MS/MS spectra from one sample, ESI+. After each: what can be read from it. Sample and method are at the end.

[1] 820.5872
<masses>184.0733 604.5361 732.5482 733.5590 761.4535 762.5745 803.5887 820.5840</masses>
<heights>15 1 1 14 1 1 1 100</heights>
<ann>"C5H15NO4P+" "" "" "" "" "" "" "C47H83NO8P+ precursor"</ann>
Assignment: Tentative composition C47H83NO8P+. Likely class: Glycerophospholipids. Eluted at 6.1 min.

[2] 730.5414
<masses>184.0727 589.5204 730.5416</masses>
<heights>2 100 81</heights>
<ann>"" "C38H69O4+" "C40H77NO8P+ precursor"</ann>
Assignment: Tentative composition C40H77NO8P+. Likely class: Glycerophospholipids. Eluted at 6.6 min.

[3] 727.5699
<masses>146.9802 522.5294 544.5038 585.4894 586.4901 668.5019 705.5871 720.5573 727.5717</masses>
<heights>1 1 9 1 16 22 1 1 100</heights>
<ann>"" "" "C34H67NNaO2+" "" "" "C36H72NNaO6P+" "" "" "C39H81N2NaO6P+ precursor"</ann>
Assignment: Tentatively the lipid SM 34:0;O2 (C39H81N2O6P, [M+Na]+). A better scan would help confirm this. Eluted at 6.1 min.

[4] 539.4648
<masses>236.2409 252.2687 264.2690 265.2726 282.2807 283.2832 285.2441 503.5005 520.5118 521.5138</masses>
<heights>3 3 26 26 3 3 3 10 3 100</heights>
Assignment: Tentative composition C33H63O5+. Some main peaks are unassigned, so the spectrum may be mixed. Eluted at 6.9 min.

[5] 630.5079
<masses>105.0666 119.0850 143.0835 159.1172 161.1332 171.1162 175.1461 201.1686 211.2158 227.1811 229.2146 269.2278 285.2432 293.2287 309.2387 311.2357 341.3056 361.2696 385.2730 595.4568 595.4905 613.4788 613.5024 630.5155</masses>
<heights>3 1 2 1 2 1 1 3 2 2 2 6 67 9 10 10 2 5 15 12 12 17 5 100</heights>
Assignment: Neutral losses: NH3 to 613.4788. Formula candidates: C37H69NNaO5+, score 0.10. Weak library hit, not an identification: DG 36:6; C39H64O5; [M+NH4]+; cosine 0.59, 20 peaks. Eluted at 6.9 min.

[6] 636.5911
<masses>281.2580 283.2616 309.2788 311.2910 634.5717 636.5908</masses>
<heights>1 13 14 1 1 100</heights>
<ann>"" "C18H35O2+" "C20H37O2+" "" "" "C40H78NO4+ precursor"</ann>
Assignment: Likely formula C40H78NO4 ([M]+, ion C40H78NO4+). Likely class: Fatty Acyls. Eluted at 6.5 min.
Structure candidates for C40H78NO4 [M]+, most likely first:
  CCCCCCCCC=CCCCCCCCC(=O)OCC[N+](C)(C)CCOC(=O)CCCCCCCCCCCCCCC (in silico), p=0.21
  not listed, p=0.79

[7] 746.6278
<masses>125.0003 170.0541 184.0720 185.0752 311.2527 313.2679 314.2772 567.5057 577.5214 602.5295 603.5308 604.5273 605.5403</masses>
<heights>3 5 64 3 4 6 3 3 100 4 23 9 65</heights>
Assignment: Tentatively the lipid SM 37:1;O2 (C42H85N2O6P, [M+H]+). What was isolated is the M+1 isotope of that ion. Eluted at 6.7 min.

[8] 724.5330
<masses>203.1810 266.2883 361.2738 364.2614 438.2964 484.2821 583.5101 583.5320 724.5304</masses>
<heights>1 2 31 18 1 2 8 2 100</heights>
<ann>"" "" "C23H37O3+" "" "" "C25H43NO6P+" "C39H67O3+" "" "C41H75NO7P+ precursor"</ann>
Assignment: Tentatively the lipid PE O-36:5 (C41H74NO7P, [M+H]+). Eluted at 6.7 min.

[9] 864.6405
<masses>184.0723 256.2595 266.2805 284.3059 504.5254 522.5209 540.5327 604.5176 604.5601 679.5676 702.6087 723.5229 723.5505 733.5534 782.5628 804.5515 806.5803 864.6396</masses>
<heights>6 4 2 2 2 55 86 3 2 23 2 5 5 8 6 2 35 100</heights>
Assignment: The ion is C46H90NO13+. A better scan would help confirm this. Eluted at 6.2 min.

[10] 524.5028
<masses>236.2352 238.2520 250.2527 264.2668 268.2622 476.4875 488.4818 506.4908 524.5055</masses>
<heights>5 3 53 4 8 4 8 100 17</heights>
<ann>"" "" "C17H32N+" "" "C17H34NO+" "" "C33H62NO+" "C33H64NO2+" "C33H66NO3+ precursor"</ann>
Assignment: Tentatively the lipid Cer 33:1;O2 (C33H65NO3, [M+H]+). Eluted at 6.5 min.

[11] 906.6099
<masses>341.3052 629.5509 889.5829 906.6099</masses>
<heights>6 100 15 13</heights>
<ann>"C21H41O3+" "C41H73O4+" "C47H86O13P+" "C47H89NO13P+ precursor"</ann>
Assignment: Tentatively the lipid PI 38:3 (C47H85O13P, [M+NH4]+). Eluted at 6.4 min.

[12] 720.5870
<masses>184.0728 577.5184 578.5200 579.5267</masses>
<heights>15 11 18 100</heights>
<ann>"C5H15NO4P+" "C37H69O4+" "" ""</ann>
Assignment: Tentative composition C40H83NO7P+. Eluted at 6.9 min.

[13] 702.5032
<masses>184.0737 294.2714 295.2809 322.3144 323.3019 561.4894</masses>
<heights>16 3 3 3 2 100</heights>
<ann>"C5H15NO4P+" "" "" "" "" "C36H65O4+"</ann>
Assignment: Tentative composition C38H73NO8P+. Likely class: Glycerophospholipids. Eluted at 6.0 min.

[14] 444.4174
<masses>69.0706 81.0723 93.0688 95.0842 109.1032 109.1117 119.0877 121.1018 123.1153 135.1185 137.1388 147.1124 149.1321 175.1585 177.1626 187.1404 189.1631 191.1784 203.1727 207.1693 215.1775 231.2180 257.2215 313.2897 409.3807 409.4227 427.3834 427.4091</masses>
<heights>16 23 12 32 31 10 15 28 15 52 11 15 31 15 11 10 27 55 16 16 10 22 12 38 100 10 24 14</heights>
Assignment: Neutral losses: H2O + NH3 to 409.3807. Small ions: 149.1321 C11H17+, 147.1124 C6H15N2O2+, 121.1018 C9H13+, 69.0706 C5H9+. Eluted at 6.7 min.

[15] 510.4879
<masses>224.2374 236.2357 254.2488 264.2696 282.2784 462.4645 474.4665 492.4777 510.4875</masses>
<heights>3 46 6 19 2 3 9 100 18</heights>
<ann>"" "" "C16H32NO+" "C18H34N+" "" "" "C32H60NO+" "C32H62NO2+" "C32H64NO3+ precursor"</ann>
Assignment: Tentatively the lipid Cer 32:1;O2 (C32H63NO3, [M+H]+). Eluted at 6.2 min.

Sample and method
Run details: run type: pooled QC; method: positive mode QTOF
Data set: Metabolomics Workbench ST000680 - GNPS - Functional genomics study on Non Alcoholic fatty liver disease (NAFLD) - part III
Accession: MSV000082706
